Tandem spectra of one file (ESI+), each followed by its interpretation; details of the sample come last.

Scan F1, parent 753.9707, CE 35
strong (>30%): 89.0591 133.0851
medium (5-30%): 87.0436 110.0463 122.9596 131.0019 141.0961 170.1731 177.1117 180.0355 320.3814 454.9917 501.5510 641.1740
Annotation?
Not annotated. The spectrum may be mixed. tR 1.2 min.

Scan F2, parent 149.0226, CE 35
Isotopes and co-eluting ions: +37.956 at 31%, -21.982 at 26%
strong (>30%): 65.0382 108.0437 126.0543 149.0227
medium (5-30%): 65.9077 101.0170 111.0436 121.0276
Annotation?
Ion formula C8H5O3+; adduct and structure open. May be an in-source fragment. tR 1.2 min.

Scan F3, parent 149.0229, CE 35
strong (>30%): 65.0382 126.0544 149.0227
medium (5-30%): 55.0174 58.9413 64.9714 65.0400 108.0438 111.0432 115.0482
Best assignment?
Ion formula C8H5O3+; adduct and structure open. May be an in-source fragment. The spectrum may be mixed. tR 1.2 min.

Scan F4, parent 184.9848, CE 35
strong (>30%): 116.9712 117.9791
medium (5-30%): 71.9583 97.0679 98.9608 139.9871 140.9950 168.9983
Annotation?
Likely inorganic or metal-containing ion. (p = 0.80). tR 1.2 min.

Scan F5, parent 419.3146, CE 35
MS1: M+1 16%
strong (>30%): 71.0851 [C5H11+] 149.0226 [C8H5O3+]
medium (5-30%): 83.9325 122.9649 123.1632 129.8296 173.1651
Identity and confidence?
Likely formula C26H42O4 ([M+H]+, ion C26H43O4+). Class: Benzene and substituted derivatives. (p = 0.74). tR 1.2 min.
Ranked candidates for C26H42O4 [M+H]+: Diisononyl phthalate, CC(C)CCCCCCOC(=O)c1ccccc1C(=O)OCCCCCCC(C)C (30%) | Dinonyl phthalate, CCCCCCCCCOC(=O)c1ccccc1C(=O)OCCCCCCCCC (5%) | Octyl decyl phthalate, CCCCCCCCCCOC(=O)c1ccccc1C(=O)OCCCCCCCC (4%) | something else (61%)

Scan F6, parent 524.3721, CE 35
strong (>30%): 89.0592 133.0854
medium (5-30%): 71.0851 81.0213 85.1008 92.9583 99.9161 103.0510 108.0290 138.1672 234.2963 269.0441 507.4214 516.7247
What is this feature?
Unassigned. The spectrum may be mixed. tR 1.2 min.

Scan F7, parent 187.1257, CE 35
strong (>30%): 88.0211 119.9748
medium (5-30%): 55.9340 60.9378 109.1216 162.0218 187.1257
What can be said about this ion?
Ion formula C9H19N2S+; adduct and structure open. This scan alone may not settle the call. Much of the strong signal is not assigned to this ion. The spectrum may be mixed. tR 1.3 min.

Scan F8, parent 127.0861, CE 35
strong (>30%): 85.0756 [C4H9N2+ loss of C2H2O]
medium (5-30%): 86.0529
Annotation?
Likely formula C6H10N2O ([M+H]+, ion C6H11N2O+). This scan alone may not settle the call. (p = 0.83) The spectrum may be mixed. tR 1.3 min.

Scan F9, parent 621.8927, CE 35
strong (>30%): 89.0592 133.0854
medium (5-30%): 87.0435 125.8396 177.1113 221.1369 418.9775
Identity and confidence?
Candidate ion formulas, none certain: C13H15BrClKN3O16+, score 0.47. The spectrum may be mixed. tR 1.2 min.

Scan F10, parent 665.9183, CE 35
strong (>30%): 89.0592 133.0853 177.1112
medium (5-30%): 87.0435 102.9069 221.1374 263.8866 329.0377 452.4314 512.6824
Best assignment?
Unassigned. The spectrum may be mixed. tR 1.3 min.

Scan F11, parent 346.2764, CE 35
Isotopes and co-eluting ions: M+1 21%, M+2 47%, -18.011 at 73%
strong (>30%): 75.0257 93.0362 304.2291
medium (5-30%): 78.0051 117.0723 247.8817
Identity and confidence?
Precursor loses C3H6 to 304.2291. Candidate ion formulas, none certain: C19H40NO2S+, score 0.22. tR 1.3 min.

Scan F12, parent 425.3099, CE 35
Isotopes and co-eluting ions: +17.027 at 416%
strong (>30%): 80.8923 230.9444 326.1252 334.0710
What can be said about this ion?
Tentative composition C21H45O8+. This scan alone may not settle the call. Much of the strong signal is not assigned to this ion. tR 1.2 min.

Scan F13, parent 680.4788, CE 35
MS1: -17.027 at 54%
strong (>30%): 439.2022 [C26H32O4P+] 495.2646 [C30H40O4P+ loss of C12H27N] 551.3259 [C34H48O4P+ loss of C8H19N] 607.3903 663.4512 [C42H64O4P+ loss of NH3]
medium (5-30%): 87.0436 89.0591 124.8325 133.0852 164.0072 212.0333 250.8005 298.2712 327.0769 [C18H16O4P+] 383.1404 498.8174
Best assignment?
Tentatively Tris(2,4-di-tert-butylphenyl)phosphate, CC(C)(C)c1ccc(OP(=O)(Oc2ccc(C(C)(C)C)cc2C(C)(C)C)Oc2ccc(C(C)(C)C)cc2C(C)(C)C)c(C(C)(C)C)c1 (C42H63O4P, [M+NH4]+). Class: Organic phosphoric acids and derivatives. (p = 0.51). tR 1.2 min.
Ranked candidates for C42H63O4P [M+NH4]+: Tris(2,4-di-tert-butylphenyl)phosphate, CC(C)(C)c1ccc(OP(=O)(Oc2ccc(C(C)(C)C)cc2C(C)(C)C)Oc2ccc(C(C)(C)C)cc2C(C)(C)C)c(C(C)(C)C)c1 (51%) | something else (49%)

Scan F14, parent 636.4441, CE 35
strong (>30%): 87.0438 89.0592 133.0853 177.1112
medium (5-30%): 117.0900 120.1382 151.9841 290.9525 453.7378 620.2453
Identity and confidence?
Candidate ion formulas, none certain: C36H62NO8+, score 0.33. The spectrum may be mixed. tR 1.2 min.

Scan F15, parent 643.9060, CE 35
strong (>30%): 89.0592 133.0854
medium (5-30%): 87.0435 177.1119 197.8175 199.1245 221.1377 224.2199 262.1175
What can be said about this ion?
No annotation. The spectrum may be mixed. tR 1.2 min.

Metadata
Mass spectrometer: Obitrap ID-X Tribrid
Run type: pooled QC
Method: HILIC, positive ESI, metabolomics
Sample metadata: material: Bone
Title: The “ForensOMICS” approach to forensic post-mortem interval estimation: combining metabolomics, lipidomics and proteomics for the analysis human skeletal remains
